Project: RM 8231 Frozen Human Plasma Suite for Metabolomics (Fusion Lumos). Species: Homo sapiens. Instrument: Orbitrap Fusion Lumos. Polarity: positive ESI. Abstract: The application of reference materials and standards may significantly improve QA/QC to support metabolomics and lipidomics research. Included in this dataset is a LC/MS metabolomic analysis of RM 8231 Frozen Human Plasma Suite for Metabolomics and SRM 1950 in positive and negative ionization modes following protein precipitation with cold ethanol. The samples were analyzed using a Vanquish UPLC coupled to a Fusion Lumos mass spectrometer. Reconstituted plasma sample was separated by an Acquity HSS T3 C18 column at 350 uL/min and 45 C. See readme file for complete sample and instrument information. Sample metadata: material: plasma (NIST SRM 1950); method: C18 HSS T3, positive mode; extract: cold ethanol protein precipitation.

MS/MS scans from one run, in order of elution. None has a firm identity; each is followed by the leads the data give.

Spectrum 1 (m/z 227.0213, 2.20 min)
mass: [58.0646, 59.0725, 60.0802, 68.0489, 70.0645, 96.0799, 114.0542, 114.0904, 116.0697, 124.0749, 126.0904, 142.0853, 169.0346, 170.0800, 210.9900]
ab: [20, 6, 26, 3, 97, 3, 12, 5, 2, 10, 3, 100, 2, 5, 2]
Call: No confident formula. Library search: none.

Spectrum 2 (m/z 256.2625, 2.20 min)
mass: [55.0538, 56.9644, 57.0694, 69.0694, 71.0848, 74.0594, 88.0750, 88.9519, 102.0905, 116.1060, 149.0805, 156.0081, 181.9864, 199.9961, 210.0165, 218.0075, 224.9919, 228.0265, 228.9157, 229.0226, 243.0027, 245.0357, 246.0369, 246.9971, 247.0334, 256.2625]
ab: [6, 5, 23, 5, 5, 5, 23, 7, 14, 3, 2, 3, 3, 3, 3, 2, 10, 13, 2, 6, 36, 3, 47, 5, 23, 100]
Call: Ion formula C16H34NO+; adduct and structure open.

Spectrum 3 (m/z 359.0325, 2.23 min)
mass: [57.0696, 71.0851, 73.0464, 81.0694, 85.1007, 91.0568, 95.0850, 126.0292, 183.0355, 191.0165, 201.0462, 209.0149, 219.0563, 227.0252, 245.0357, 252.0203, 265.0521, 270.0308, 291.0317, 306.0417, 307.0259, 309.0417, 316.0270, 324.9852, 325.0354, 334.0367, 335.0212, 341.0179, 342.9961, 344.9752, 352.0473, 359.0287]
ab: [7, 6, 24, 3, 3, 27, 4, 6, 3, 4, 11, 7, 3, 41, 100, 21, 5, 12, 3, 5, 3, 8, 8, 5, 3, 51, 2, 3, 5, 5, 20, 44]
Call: Low-mass fragments fit 71.0851 C5H11+, 57.0696 C4H9+. No confident formula. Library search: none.

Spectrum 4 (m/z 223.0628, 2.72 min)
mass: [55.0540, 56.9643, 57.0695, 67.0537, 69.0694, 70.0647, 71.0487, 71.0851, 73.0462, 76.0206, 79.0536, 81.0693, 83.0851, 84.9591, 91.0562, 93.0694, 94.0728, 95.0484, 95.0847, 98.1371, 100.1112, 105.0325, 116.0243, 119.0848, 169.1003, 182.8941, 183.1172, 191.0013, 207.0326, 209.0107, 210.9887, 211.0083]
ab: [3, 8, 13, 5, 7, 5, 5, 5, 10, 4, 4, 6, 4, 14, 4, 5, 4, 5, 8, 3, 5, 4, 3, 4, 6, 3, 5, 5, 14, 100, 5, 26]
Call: Low-mass fragments fit 95.0847 C7H11+, 95.0484 C6H7O+, 81.0693 C6H9+, 70.0647 C4H8N+, 69.0694 C5H9+, 67.0537 C5H7+, 57.0695 C4H9+. No confident formula. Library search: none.

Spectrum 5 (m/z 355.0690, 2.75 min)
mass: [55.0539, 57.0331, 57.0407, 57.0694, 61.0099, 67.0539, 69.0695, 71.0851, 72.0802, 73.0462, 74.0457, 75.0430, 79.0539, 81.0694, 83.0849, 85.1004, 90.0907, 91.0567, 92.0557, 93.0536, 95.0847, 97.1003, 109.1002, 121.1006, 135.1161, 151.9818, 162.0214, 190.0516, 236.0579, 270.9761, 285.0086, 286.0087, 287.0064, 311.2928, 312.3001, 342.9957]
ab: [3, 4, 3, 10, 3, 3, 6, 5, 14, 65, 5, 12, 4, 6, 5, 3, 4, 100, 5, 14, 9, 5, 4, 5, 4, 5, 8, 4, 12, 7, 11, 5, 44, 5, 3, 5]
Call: Mass differences fit C5H8 to 287.0064. Low-mass fragments fit 121.1006 C9H13+, 95.0847 C7H11+, 93.0536 C3H9O3+, 81.0694 C6H9+, 75.0430 C3H7O2+, 72.0802 C4H10N+, 69.0695 C5H9+, 57.0694 C4H9+. No confident formula. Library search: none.

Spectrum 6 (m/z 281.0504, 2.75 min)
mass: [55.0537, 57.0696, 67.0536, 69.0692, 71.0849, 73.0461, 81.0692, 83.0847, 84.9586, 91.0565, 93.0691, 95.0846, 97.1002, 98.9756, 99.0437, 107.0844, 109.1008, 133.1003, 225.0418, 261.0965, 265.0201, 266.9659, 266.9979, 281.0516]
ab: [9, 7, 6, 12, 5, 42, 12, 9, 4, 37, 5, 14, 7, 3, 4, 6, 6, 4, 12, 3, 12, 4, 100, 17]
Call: Likely siloxane background ion.

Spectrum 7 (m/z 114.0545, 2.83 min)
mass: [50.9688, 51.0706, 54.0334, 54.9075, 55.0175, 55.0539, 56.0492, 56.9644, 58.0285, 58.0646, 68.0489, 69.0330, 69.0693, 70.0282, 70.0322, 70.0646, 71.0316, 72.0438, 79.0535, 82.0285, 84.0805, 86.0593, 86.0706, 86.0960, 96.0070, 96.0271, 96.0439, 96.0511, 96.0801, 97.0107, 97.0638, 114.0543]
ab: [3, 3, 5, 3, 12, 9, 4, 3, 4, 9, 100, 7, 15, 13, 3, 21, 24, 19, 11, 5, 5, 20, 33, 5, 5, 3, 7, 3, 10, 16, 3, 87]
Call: Likely formula C5H7NO2 ([M+H]+, ion C5H8NO2+).
Fragment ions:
m/z 114.0543 precursor
m/z 96.0439 C5H6NO+ (H2O lost)
m/z 86.0593 C4H8NO+ (CO lost)
m/z 82.0285 C4H4NO+ (CH4O lost)
m/z 72.0438 C3H6NO+ (C2H2O lost)
m/z 70.0646 C4H8N+ (CO2 lost)
m/z 70.0282 C3H4NO+ (C2H4O lost)
m/z 69.0330 C4H5O+ (CH3NO lost)
m/z 68.0489 C4H6N+ (CH2O2 lost)
m/z 58.0646 C3H8N+ (C2O2 lost)
m/z 58.0285 C2H4NO+ (C3H4O lost)
m/z 56.0492 C3H6N+ (C2H2O2 lost)
m/z 55.0539 C4H7+ (CHNO2 lost)
m/z 55.0175 C3H3O+ (C2H5NO lost)
m/z 54.0334 C3H4N+ (C2H4O2 lost)

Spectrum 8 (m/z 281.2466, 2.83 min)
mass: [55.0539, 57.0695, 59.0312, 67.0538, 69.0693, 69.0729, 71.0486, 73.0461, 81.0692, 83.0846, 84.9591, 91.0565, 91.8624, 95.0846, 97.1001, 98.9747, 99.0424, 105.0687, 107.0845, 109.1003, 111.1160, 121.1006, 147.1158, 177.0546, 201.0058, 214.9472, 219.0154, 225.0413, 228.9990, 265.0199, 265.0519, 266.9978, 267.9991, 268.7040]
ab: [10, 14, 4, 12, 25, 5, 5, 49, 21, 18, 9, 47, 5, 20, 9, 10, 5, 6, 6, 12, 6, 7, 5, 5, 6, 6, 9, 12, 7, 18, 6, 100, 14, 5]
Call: Ion formula C18H33O2+; adduct and structure open. Much of the strong signal is not assigned to this ion.

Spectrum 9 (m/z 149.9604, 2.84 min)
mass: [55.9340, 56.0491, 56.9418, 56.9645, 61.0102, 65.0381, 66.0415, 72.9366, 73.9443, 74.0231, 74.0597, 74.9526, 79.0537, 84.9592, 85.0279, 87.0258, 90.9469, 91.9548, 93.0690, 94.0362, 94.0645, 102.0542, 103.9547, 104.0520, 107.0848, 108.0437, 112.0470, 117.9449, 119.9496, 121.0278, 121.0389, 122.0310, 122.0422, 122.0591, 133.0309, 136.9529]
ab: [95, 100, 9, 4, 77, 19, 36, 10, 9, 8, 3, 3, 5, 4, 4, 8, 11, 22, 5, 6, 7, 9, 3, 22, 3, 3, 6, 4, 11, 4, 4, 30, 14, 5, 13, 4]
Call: Likely iron adduct ion: FeC2H6O4+. This scan alone may not settle the call.

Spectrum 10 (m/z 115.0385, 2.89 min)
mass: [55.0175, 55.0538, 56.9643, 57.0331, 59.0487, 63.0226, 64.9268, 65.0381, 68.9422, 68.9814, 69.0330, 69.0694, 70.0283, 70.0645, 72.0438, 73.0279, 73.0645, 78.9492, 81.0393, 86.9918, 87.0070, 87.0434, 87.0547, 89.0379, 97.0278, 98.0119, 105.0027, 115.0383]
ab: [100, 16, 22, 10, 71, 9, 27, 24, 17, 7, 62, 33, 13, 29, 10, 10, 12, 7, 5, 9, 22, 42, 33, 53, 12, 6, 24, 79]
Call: Mass differences fit CO to 87.0434, C2H4 to 87.0070, CH2O2 to 69.0330, C2H4O2 to 55.0175. Low-mass fragments fit 97.0278 C5H5O2+, 87.0434 C4H7O2+, 87.0070 C3H3O3+, 73.0279 C3H5O2+, 70.0283 C3H4NO+, 69.0330 C4H5O+, 65.0381 C5H5+, 63.0226 C5H3+, 59.0487 C3H7O+, 57.0331 C3H5O+, 55.0538 C4H7+, 55.0175 C3H3O+. No confident formula. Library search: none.

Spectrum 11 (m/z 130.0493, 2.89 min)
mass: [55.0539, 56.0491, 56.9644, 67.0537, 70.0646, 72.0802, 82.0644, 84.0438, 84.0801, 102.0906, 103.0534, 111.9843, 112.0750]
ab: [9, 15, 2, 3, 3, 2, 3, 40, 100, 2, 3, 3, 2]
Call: Likely formula C5H7NO3 ([M+H]+, ion C5H8NO3+). Much of the strong signal is not assigned to this ion.

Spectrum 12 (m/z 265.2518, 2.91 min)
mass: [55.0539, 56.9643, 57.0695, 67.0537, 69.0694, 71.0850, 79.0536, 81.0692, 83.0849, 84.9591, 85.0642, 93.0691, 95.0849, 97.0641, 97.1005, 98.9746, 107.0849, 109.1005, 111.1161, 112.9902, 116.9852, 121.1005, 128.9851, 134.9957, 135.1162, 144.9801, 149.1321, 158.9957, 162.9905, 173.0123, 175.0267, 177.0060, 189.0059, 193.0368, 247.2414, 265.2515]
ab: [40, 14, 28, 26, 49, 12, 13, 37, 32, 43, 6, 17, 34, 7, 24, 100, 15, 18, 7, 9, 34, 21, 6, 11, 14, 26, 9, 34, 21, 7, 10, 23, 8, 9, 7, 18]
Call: Ion formula C18H33O+; adduct and structure open.
Fragment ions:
m/z 265.2515 precursor
m/z 149.1321 C11H17+
m/z 135.1162 C10H15+
m/z 121.1005 C9H13+
m/z 111.1161 C8H15+
m/z 109.1005 C8H13+
m/z 107.0849 C8H11+
m/z 97.1005 C7H13+
m/z 97.0641 C6H9O+
m/z 95.0849 C7H11+
m/z 93.0691 C7H9+
m/z 85.0642 C5H9O+
m/z 83.0849 C6H11+
m/z 81.0692 C6H9+
m/z 79.0536 C6H7+
m/z 71.0850 C5H11+
m/z 69.0694 C5H9+
m/z 67.0537 C5H7+
m/z 57.0695 C4H9+
m/z 55.0539 C4H7+

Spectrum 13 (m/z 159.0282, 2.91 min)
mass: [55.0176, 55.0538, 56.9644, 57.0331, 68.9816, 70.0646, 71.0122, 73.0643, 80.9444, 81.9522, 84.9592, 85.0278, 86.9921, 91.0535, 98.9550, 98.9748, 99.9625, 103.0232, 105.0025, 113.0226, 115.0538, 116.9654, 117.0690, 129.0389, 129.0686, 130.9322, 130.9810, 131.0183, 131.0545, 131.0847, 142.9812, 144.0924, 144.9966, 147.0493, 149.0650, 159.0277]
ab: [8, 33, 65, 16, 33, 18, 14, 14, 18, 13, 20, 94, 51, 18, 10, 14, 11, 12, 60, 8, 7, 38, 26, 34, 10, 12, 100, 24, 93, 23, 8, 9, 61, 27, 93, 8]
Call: Mass differences fit C2H2O3 to 85.0278. Low-mass fragments fit 113.0226 C5H5O3+, 85.0278 C4H5O2+, 71.0122 C3H3O2+, 57.0331 C3H5O+, 55.0538 C4H7+, 55.0176 C3H3O+. No confident formula. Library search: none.

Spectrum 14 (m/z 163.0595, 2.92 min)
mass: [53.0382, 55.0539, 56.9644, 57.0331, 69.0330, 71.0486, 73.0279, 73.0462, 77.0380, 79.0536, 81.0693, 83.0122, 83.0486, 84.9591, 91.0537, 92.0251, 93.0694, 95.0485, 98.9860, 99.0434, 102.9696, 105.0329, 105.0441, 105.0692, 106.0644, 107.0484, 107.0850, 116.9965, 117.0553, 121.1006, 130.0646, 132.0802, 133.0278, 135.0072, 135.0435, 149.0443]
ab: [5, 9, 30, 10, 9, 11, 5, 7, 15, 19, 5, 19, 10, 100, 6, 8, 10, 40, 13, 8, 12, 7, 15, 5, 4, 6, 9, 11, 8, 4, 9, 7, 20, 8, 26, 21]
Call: Ion formula probably C6H11O5+. Much of the strong signal is not assigned to this ion.

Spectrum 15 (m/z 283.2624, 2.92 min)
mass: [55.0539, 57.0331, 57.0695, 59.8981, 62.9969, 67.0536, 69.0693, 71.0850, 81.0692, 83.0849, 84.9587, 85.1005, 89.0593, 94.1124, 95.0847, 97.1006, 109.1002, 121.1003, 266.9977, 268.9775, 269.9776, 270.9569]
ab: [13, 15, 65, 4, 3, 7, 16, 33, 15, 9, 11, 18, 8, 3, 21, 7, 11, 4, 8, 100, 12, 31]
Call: Ion formula probably C18H35O2+.
Fragment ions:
m/z 121.1003 C9H13+
m/z 109.1002 C8H13+
m/z 97.1006 C7H13+
m/z 95.0847 C7H11+
m/z 85.1005 C6H13+
m/z 83.0849 C6H11+
m/z 81.0692 C6H9+
m/z 71.0850 C5H11+
m/z 69.0693 C5H9+
m/z 67.0536 C5H7+
m/z 57.0695 C4H9+
m/z 57.0331 C3H5O+
m/z 55.0539 C4H7+

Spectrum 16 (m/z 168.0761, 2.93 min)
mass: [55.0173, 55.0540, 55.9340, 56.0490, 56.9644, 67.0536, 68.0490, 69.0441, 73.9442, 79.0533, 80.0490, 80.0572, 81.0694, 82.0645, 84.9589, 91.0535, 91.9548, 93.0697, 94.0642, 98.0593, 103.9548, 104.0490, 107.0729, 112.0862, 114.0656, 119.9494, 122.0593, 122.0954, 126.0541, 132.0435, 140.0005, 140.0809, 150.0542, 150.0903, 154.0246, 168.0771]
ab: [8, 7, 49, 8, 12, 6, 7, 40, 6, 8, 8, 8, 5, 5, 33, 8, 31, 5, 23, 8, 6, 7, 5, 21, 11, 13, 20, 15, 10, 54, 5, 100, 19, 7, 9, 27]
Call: Ion formula probably C7H10N3O2+. This scan alone may not settle the call.
